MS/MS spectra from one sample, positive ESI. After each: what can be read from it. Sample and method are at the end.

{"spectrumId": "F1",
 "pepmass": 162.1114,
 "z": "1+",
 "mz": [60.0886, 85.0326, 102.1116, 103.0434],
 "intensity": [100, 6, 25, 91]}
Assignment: Ion formula probably C7H16NO3+. This scan alone may not settle the call. Some main peaks are unassigned, so the spectrum may be mixed. RT = 2.2 min

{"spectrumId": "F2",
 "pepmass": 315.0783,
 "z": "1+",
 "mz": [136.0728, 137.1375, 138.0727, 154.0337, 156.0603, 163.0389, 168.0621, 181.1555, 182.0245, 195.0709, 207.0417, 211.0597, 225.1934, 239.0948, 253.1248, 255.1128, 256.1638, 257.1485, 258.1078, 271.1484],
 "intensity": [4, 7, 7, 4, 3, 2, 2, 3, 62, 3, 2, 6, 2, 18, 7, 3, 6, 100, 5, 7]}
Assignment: Ion formula probably C10H16N2NaO8+. This scan alone may not settle the call. Some main peaks are unassigned, so the spectrum may be mixed. RT = 2.1 min

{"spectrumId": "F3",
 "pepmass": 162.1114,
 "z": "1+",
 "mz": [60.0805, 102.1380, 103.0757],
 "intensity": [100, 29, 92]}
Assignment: Ion formula probably C7H16NO3+. This scan alone may not settle the call. Confidence 0.88. RT = 2.1 min.
Annotated peaks: 103.0757 C5H11O2+ (C2H5NO lost) | 60.0805 C3H10N+

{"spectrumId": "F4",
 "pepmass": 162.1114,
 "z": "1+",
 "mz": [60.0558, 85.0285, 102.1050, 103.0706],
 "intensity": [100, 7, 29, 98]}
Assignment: Ion formula probably C7H16NO3+. This scan alone may not settle the call. Confidence 0.88. RT = 2.1 min.
Annotated peaks: 85.0285 C4H5O2+ (C3H11NO lost)

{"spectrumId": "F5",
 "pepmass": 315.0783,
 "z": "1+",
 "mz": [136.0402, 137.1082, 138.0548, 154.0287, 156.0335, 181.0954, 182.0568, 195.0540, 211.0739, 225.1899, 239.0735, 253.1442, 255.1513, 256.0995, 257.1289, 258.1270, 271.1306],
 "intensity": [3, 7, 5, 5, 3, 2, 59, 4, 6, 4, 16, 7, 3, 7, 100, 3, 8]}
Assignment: Ion formula probably C10H16N2NaO8+. This scan alone may not settle the call. Some main peaks are unassigned, so the spectrum may be mixed. RT = 2.1 min

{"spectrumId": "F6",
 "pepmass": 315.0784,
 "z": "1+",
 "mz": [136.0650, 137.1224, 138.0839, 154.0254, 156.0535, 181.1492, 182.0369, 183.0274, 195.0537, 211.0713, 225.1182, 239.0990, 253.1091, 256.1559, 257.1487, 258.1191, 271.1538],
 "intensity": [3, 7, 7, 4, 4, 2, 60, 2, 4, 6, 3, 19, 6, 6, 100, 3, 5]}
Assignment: Ion formula probably C10H16N2NaO8+. This scan alone may not settle the call. Some main peaks are unassigned, so the spectrum may be mixed. RT = 2.1 min

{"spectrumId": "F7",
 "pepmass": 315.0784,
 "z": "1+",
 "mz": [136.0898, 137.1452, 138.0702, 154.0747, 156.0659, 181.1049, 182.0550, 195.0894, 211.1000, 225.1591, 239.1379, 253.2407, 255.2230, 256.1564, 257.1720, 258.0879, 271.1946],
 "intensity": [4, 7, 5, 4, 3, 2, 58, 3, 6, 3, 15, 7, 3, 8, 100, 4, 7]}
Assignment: Ion formula probably C10H16N2NaO8+. This scan alone may not settle the call. Some main peaks are unassigned, so the spectrum may be mixed. RT = 2.1 min

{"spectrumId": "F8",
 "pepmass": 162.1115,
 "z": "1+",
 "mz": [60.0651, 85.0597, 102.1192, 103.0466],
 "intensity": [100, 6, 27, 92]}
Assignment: Ion formula probably C7H16NO3+. This scan alone may not settle the call. Some main peaks are unassigned, so the spectrum may be mixed. RT = 2.1 min

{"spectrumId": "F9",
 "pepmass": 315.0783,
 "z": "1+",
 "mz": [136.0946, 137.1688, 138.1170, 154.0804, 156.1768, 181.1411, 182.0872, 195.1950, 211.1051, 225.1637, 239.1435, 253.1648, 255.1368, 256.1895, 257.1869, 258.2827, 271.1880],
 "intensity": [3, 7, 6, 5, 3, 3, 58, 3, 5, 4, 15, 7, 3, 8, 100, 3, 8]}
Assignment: Ion formula probably C10H16N2NaO8+. This scan alone may not settle the call. Some main peaks are unassigned, so the spectrum may be mixed. RT = 2.1 min

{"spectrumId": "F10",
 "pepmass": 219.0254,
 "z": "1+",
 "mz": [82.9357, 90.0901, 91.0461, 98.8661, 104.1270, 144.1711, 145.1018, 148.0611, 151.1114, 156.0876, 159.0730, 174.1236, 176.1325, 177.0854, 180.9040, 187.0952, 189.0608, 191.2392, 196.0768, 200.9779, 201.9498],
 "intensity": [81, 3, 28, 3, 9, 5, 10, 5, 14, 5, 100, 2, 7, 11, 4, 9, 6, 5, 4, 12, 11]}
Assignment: Likely inorganic or metal-containing ion. This scan alone may not settle the call. Confidence 0.77. RT = 2.0 min

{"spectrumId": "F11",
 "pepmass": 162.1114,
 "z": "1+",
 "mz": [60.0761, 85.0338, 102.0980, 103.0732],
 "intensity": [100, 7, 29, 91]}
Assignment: Ion formula probably C7H16NO3+. This scan alone may not settle the call. Some main peaks are unassigned, so the spectrum may be mixed. RT = 2.1 min

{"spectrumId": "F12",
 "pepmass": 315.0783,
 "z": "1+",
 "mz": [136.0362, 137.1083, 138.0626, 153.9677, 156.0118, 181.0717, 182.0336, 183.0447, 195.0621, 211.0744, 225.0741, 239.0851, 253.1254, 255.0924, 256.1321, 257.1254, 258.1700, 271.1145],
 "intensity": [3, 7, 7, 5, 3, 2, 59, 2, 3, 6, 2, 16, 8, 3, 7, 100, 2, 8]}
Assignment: Ion formula probably C10H16N2NaO8+. This scan alone may not settle the call. Some main peaks are unassigned, so the spectrum may be mixed. RT = 2.0 min

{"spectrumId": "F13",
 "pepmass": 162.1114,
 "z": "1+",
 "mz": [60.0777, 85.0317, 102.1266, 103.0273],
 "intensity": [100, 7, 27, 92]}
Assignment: The ion is C7H16NO3+. This scan alone may not settle the call. RT = 2.2 min

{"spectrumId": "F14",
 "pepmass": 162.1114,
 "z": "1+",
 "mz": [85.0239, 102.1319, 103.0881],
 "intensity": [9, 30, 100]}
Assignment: Ion formula probably C7H16NO3+. This scan alone may not settle the call. Some main peaks are unassigned, so the spectrum may be mixed. RT = 2.1 min

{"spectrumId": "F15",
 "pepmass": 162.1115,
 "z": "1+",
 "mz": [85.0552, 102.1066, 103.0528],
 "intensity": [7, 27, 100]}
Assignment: Ion formula probably C7H16NO3+. This scan alone may not settle the call. Some main peaks are unassigned, so the spectrum may be mixed. RT = 2.2 min

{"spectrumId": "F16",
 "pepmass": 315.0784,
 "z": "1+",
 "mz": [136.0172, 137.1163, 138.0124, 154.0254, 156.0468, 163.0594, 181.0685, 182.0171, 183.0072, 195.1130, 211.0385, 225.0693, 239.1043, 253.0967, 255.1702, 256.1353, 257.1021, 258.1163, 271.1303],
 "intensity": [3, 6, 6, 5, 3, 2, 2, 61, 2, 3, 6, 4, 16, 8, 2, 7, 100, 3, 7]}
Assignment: Ion formula probably C10H16N2NaO8+. This scan alone may not settle the call. Some main peaks are unassigned, so the spectrum may be mixed. RT = 2.1 min

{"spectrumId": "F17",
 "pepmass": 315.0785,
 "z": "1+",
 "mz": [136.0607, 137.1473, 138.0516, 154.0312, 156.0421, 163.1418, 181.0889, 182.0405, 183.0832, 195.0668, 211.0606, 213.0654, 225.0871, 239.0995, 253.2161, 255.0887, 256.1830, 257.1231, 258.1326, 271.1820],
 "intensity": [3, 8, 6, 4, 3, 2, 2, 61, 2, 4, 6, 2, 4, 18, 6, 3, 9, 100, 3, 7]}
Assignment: Ion formula probably C10H16N2NaO8+. This scan alone may not settle the call. Some main peaks are unassigned, so the spectrum may be mixed. RT = 2.2 min

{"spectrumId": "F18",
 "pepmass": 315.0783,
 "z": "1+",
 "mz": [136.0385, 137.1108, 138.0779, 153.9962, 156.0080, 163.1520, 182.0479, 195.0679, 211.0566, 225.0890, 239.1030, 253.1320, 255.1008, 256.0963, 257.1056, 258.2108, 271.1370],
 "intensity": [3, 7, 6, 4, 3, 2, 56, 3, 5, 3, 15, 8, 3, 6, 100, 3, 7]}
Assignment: Ion formula probably C10H16N2NaO8+. This scan alone may not settle the call. Some main peaks are unassigned, so the spectrum may be mixed. RT = 2.1 min

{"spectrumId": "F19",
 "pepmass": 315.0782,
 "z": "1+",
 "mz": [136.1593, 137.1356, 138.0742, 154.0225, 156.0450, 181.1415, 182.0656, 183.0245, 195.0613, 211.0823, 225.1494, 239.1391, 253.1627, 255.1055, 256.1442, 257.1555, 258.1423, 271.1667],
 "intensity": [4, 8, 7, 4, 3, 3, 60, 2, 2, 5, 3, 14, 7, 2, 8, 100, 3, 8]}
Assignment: Ion formula probably C10H16N2NaO8+. This scan alone may not settle the call. Some main peaks are unassigned, so the spectrum may be mixed. RT = 2.1 min

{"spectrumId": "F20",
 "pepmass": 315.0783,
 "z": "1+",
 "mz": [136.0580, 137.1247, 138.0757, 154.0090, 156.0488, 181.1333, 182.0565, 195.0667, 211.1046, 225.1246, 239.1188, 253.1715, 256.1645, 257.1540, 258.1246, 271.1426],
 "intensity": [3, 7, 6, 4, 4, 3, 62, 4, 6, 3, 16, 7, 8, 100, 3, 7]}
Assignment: Ion formula probably C10H16N2NaO8+. This scan alone may not settle the call. Some main peaks are unassigned, so the spectrum may be mixed. RT = 2.2 min

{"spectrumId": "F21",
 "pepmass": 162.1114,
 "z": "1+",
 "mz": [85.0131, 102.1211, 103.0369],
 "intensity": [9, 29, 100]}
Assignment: Ion formula probably C7H16NO3+. Some main peaks are unassigned, so the spectrum may be mixed. RT = 2.0 min

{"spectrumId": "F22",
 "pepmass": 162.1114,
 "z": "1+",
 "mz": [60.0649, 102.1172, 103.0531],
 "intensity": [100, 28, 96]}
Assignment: Ion formula probably C7H16NO3+. This scan alone may not settle the call. Some main peaks are unassigned, so the spectrum may be mixed. RT = 2.1 min

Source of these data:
Mass spectrometer: LTQ Orbitrap Velos (Thermo Scientific)
This injection: run type: pooled QC
Project: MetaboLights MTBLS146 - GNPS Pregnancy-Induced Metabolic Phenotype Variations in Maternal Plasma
